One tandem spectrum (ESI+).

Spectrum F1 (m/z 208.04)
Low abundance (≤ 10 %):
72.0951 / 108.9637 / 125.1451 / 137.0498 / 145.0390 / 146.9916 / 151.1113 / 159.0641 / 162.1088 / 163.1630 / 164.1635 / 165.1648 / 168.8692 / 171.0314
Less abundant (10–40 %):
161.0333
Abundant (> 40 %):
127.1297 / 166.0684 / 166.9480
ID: Reads as inorganic or metal-containing ion. A better scan would help confirm this. Retention 1317 s.

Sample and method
Organism or sample type: Thalassiosira pseudonana
MS platform: Thermo Scientific LTQ FT Ultra
This injection: method: reverse phase LC, LTQ FT Ultra, ESI positive; extract: 90:10 water:acetonitrile
Dataset: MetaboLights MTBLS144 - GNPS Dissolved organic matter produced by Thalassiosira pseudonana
Keywords: Thalassiosira pseudonana
